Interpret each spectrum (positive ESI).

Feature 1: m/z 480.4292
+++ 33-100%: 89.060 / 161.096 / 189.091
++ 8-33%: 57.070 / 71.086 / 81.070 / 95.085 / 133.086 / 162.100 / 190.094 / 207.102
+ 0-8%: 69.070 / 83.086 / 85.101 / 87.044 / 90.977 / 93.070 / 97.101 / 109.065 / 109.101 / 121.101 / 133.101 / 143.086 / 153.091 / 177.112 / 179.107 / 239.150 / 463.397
Best ion formula, uncertain: C26H58NO6+. This scan alone may not settle the call. Retention time: 5.5 min.

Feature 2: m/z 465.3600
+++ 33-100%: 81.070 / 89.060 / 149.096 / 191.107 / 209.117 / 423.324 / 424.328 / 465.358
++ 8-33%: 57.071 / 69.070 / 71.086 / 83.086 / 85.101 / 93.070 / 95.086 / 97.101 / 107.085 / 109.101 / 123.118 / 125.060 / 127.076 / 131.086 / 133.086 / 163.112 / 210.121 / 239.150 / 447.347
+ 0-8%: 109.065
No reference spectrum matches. No formula scored well. Low-mass fragments fit 131.086 C10H11+, 123.118 C9H15+, 109.101 C8H13+, 107.085 C8H11+, 97.101 C7H13+, 95.086 C7H11+, 93.070 C7H9+, 89.060 C4H9O2+, 85.101 C6H13+, 83.086 C6H11+, 81.070 C6H9+, 71.086 C5H11+, 69.070 C5H9+, 57.071 C4H9+. Retention time: 5.5 min.

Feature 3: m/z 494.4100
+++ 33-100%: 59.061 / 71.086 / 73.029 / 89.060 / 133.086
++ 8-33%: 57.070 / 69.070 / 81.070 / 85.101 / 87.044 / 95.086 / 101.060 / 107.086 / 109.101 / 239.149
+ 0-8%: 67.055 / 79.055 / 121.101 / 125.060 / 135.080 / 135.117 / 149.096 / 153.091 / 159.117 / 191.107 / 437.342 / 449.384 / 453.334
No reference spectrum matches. No formula scored well. Low-mass fragments fit 159.117 C12H15+, 135.117 C10H15+, 109.101 C8H13+, 107.086 C8H11+, 95.086 C7H11+, 89.060 C4H9O2+, 87.044 C4H7O2+, 85.101 C6H13+, 81.070 C6H9+, 79.055 C6H7+, 73.029 C3H5O2+, 71.086 C5H11+, 69.070 C5H9+, 67.055 C5H7+, 59.061 C2H7N2+, 57.070 C4H9+. Retention time: 5.5 min.

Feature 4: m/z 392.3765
+++ 33-100%: 57.070 [C4H9+] / 71.086 [C5H11+] / 73.029 [C3H5O2+] / 89.060 / 116.053 / 149.024 / 151.097 [C6H15O4+] / 172.116
++ 8-33%: 59.991 / 69.070 [C5H9+] / 81.070 [C6H9+] / 83.086 [C6H11+] / 85.101 [C6H13+] / 87.044 [C4H7O2+] / 95.086 [C7H11+] / 109.101 [C8H13+] / 133.086 / 204.088
+ 0-8%: 54.028 / 58.074 / 73.025 / 93.070 [C7H9+] / 97.101 [C7H13+] / 133.102 [C10H13+] / 135.117 [C10H15+] / 184.888 / 305.930
Ion C22H50NO4+, likely [M+NH4]+ of C22H46O4; structure open. This scan alone may not settle the call. Retention time: 5.5 min.
Chance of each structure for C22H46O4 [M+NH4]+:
  2-[2-(2-hexadecoxyethoxy)ethoxy]ethanol, CCCCCCCCCCCCCCCCOCCOCCOCCO (38%)
  2-[2-[2-(2-hexyldecoxy)ethoxy]ethoxy]ethanol, CCCCCCCCC(CCCCCC)COCCOCCOCCO (3%)
  other (59%)

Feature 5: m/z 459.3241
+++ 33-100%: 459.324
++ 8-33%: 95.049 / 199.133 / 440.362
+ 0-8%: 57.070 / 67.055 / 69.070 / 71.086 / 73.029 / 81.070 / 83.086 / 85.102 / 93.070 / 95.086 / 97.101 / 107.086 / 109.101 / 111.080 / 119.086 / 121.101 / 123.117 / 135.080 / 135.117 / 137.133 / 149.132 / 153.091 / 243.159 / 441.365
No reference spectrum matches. No formula scored well. Low-mass fragments fit 149.132 C11H17+, 135.117 C10H15+, 119.086 C9H11+, 109.101 C8H13+, 107.086 C8H11+, 95.086 C7H11+, 83.086 C6H11+, 81.070 C6H9+, 71.086 C5H11+, 69.070 C5H9+, 67.055 C5H7+, 57.070 C4H9+. Retention time: 5.5 min.

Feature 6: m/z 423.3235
+++ 33-100%: 423.323 [C29H43O2+ (precursor)]
++ 8-33%: 180.990
+ 0-8%: 55.055 [C4H7+] / 57.070 [C4H9+] / 69.070 [C5H9+] / 71.086 [C5H11+] / 73.029 [C3H5O2+] / 81.070 [C6H9+] / 83.086 [C6H11+] / 85.101 [C6H13+] / 89.060 / 90.977 / 93.070 [C7H9+] / 95.049 [C6H7O+] / 95.086 [C7H11+] / 107.085 [C8H11+] / 109.101 [C8H13+] / 111.081 [C7H11O+] / 113.096 [C7H13O+] / 121.101 / 123.117 [C9H15+] / 133.086 / 135.080 [C9H11O+] / 149.133 [C11H17+] / 152.995 / 162.979 / 195.121 / 237.054
Best ion formula, uncertain: C29H43O2+. This spectrum alone may not be enough to confirm it. Retention time: 5.5 min.

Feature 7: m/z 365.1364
+++ 33-100%: 365.136 [C20H22NaO5+ (precursor)]
++ 8-33%: 57.070 [C4H9+] / 71.086 [C5H11+] / 73.029 [C3H5O2+] / 89.060 / 109.101 [C8H13+]
+ 0-8%: 69.070 [C5H9+] / 79.931 / 81.070 [C6H9+] / 85.101 [C6H13+] / 95.085 [C7H11+] / 97.102 [C7H13+] / 123.117 [C9H15+] / 151.097 [C6H15O4+] / 189.082 / 221.086 / 319.226
Tentatively Di(propylene glycol) dibenzoate, CC(COCC(C)OC(=O)c1ccccc1)OC(=O)c1ccccc1 (C20H22O5, [M+Na]+). Likely class: Benzene and substituted derivatives. Another ion of the same compound would help confirm this. Retention time: 5.5 min.

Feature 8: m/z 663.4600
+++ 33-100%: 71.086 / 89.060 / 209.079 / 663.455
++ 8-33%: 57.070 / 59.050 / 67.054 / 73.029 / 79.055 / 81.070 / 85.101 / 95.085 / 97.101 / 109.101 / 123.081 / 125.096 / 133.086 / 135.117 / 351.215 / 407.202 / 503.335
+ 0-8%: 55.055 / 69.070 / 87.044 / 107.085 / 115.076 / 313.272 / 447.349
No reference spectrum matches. No formula scored well. Low-mass fragments fit 135.117 C10H15+, 115.076 C6H11O2+, 109.101 C8H13+, 107.085 C8H11+, 97.101 C7H13+, 95.085 C7H11+, 89.060 C4H9O2+, 87.044 C4H7O2+, 85.101 C6H13+, 81.070 C6H9+, 79.055 C6H7+, 73.029 C3H5O2+, 71.086 C5H11+, 69.070 C5H9+, 67.054 C5H7+, 59.050 C3H7O+, 57.070 C4H9+, 55.055 C4H7+. Retention time: 5.5 min.

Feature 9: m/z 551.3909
+++ 33-100%: 551.393 [C30H56NaO7+ (precursor)]
++ 8-33%: 211.094 [C9H16NaO4+] / 341.305 [C21H41O3+]
+ 0-8%: 55.055 / 57.070 [C4H9+] / 67.055 [C5H7+] / 71.086 [C5H11+] / 79.055 [C6H7+] / 81.070 [C6H9+] / 83.086 [C6H11+] / 85.102 [C6H13+] / 89.060 / 95.086 [C7H11+] / 97.065 / 97.101 [C7H13+] / 109.101 [C8H13+] / 123.117 [C9H15+] / 133.086 / 133.101 [C10H13+] / 151.111 [C10H15O+] / 155.107 [C9H15O2+] / 209.079 [C9H14NaO4+] / 212.098 / 225.879 / 267.121 [C12H20NaO5+] / 342.310 / 389.974 / 547.191
Best ion formula, uncertain: C30H56NaO7+. Retention time: 5.5 min.

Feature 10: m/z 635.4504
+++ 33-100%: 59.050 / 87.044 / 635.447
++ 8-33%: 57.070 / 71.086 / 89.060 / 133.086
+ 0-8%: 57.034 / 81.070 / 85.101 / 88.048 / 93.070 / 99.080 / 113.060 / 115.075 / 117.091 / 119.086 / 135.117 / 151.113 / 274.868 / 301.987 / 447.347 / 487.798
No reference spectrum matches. Ranked ion formulas (unconfirmed): C37H63O8+ (91% of fragment height). Low-mass fragments fit 119.086 C9H11+, 93.070 C7H9+, 89.060 C4H9O2+, 87.044 C4H7O2+, 81.070 C6H9+, 71.086 C5H11+, 59.050 C3H7O+, 57.070 C4H9+, 57.034 C3H5O+. Retention time: 5.5 min.

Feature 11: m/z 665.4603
+++ 33-100%: 665.463 [C36H66NaO9+ (precursor)]
++ 8-33%: 57.070 [C4H9+] / 59.050 [C3H7O+] / 71.086 [C5H11+] / 81.070 [C6H9+] / 83.086 [C6H11+] / 87.044 [C4H7O2+] / 89.060 / 95.086 [C7H11+] / 97.101 [C7H13+] / 125.096 / 133.086 / 211.094 [C9H16NaO4+] / 477.361 [C29H49O5+]
+ 0-8%: 55.055 [C4H7+] / 69.070 [C5H9+] / 85.101 [C6H13+] / 95.049 [C6H7O+] / 107.086 [C8H11+] / 109.101 [C8H13+] / 111.080 [C7H11O+] / 115.076 [C6H11O2+] / 133.101 [C10H13+] / 159.117 [C12H15+] / 185.154 [C11H21O2+] / 278.070 / 409.219 [C20H34NaO7+] / 621.472 [C35H66NaO7+ loss of CO2]
Best ion formula, uncertain: C36H66NaO9+. Retention time: 5.5 min.

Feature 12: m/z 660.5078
+++ 33-100%: 57.070 [C4H9+] / 89.060 / 133.086
++ 8-33%: 55.055 [C4H7+] / 67.055 [C5H7+] / 71.086 [C5H11+] / 73.029 [C3H5O2+] / 73.065 [C4H9O+] / 81.070 [C6H9+] / 83.086 [C6H11+] / 85.101 [C6H13+] / 87.044 [C4H7O2+] / 95.086 [C7H11+] / 97.101 [C7H13+] / 101.060 [C5H9O2+] / 109.101 [C8H13+] / 117.091 [C6H13O2+] / 125.096 / 177.112 / 189.112 [C9H17O4+] / 227.128 [C12H19O4+] / 313.273 [C19H37O3+] / 369.231 / 387.238 [C20H35O7+]
+ 0-8%: 69.070 [C5H9+] / 143.107 [C8H15O2+] / 314.277 / 455.373 [C27H51O5+]
Best ion formula, uncertain: C36H70NO9+. This scan alone may not settle the call. Retention time: 5.5 min.

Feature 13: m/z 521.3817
+++ 33-100%: 521.382 [C29H54NaO6+ (precursor)]
++ 8-33%: 57.070 [C4H9+] / 59.050 [C3H7O+] / 73.029 [C3H5O2+] / 89.060 / 209.115 [C10H18NaO3+]
+ 0-8%: 55.045 / 62.982 / 69.070 [C5H9+] / 71.086 [C5H11+] / 81.070 [C6H9+] / 95.086 [C7H11+] / 107.085 [C8H11+] / 109.101 [C8H13+] / 117.091 [C6H13O2+] / 133.086 / 179.826 / 210.118 / 265.142 [C13H22NaO4+] / 311.295 [C20H39O2+] / 313.275 [C19H37O3+] / 341.301 / 477.329
Best ion formula, uncertain: C29H54NaO6+. Retention time: 5.5 min.

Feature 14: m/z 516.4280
+++ 33-100%: 57.070 [C4H9+] / 81.070 [C6H9+] / 123.117 [C9H15+] / 243.160 [C13H23O4+] / 313.274 [C19H37O3+] / 481.386 [C29H53O5+ loss of H2O + NH3]
++ 8-33%: 69.070 [C5H9+] / 71.086 [C5H11+] / 83.086 [C6H11+] / 93.070 [C7H9+] / 95.086 [C7H11+] / 97.102 [C7H13+] / 109.101 [C8H13+] / 133.087 / 133.102 [C10H13+] / 187.133 [C10H19O3+] / 209.118 [C12H17O3+] / 314.277 / 482.391 / 485.362
+ 0-8%: 67.055 [C5H7+] / 82.073 / 85.101 [C6H13+] / 121.101 / 131.174 / 163.111 [C11H15O+] / 210.121 / 480.382
Best ion formula, uncertain: C29H58NO6+. Retention time: 5.5 min.

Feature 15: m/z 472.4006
+++ 33-100%: 95.049 [C6H7O+] / 111.081 [C7H11O+]
++ 8-33%: 81.070 [C6H9+] / 93.070 [C7H9+] / 95.086 [C7H11+] / 109.065 [C7H9O+] / 113.060 [C6H9O2+] / 135.081 [C9H11O+] / 153.091 [C9H13O2+]
+ 0-8%: 57.070 [C4H9+] / 67.055 / 69.070 [C5H9+] / 83.049 / 83.086 [C6H11+] / 89.060 / 97.101 / 107.086 / 109.101 / 116.053 / 121.101 / 123.117 [C9H15+] / 135.116 / 172.116 / 181.123
Best ion formula, uncertain: C27H54NO5+. Another ion of the same compound would help confirm this. Retention time: 5.6 min.

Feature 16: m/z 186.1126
+++ 33-100%: 101.060 [C5H9O2+ loss of C4H7NO]
++ 8-33%: 87.044 [C4H7O2+ loss of C5H9NO] / 117.980 / 186.113 [C9H16NO3+ (precursor)]
+ 0-8%: 57.034 [C3H5O+] / 60.045 [C2H6NO+] / 86.060 / 88.022 / 102.063 / 114.956 / 115.964 / 116.952 / 116.972 / 118.968 / 119.975 / 121.967 / 126.091 / 132.966 / 134.962 / 161.970
Best ion formula, uncertain: C9H16NO3+. Retention time: 5.6 min.

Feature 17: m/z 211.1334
+++ 33-100%: 85.065 [C5H9O+] / 99.044 [C5H7O2+] / 101.060 [C5H9O2+] / 113.060 [C6H9O2+ loss of C6H10O] / 133.101 [C10H13+ loss of C2H6O3] / 168.077 / 175.112 [C12H15O+ loss of 2 H2O]
++ 8-33%: 55.055 [C4H7+] / 81.070 [C6H9+] / 85.028 [C4H5O2+] / 105.070 [C8H9+] / 119.085 [C9H11+ loss of C3H8O3] / 130.086 / 147.117 [C11H15+ loss of CH2O2 + H2O] / 149.060 [C9H9O2+ loss of C3H10O] / 150.066 / 157.101 [C12H13+ loss of 3 H2O] / 193.123 [C12H17O2+ loss of H2O]
+ 0-8%: 67.055 [C5H7+] / 83.086 [C6H11+] / 86.060 / 95.085 [C7H11+] / 109.101 [C8H13+] / 111.080 [C7H11O+] / 129.055 [C6H9O3+ loss of C6H10] / 131.070 [C6H11O3+ loss of C6H8] / 151.111 [C10H15O+ loss of C2H4O2] / 211.133 [C12H19O3+ (precursor)]
Ion C12H19O3+, likely [M+H]+ of C12H18O3; structure open. Retention time: 5.6 min.

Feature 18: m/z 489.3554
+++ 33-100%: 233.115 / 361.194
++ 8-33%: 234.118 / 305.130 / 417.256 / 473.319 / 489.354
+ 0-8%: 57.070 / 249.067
Ion C28H50NaO5+, likely [M+Na]+ of C28H50O5; structure open. Retention time: 5.6 min.

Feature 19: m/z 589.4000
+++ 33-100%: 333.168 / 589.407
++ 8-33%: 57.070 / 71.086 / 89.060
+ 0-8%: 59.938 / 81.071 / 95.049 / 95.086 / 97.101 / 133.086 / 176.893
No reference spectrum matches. Ranked ion formulas (unconfirmed): C30H58N2O7P+ (87% of fragment height). Low-mass fragments fit 97.101 C7H13+, 95.086 C7H11+, 89.060 C4H9O2+, 81.071 C6H9+, 71.086 C5H11+, 57.070 C4H9+. Retention time: 5.6 min.

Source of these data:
Organism: Homo sapiens
Acquired on: Q Exactive
Study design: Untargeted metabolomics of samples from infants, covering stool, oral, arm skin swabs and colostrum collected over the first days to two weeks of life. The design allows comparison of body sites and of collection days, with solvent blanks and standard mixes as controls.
Run details: extract: ethanol-water (9:1); material: arm skin swab; time: day 2; method: C18 reverse phase, positive ESI, Q Exactive
Tags: SEED, untargeted metabolomics, fecal
MassIVE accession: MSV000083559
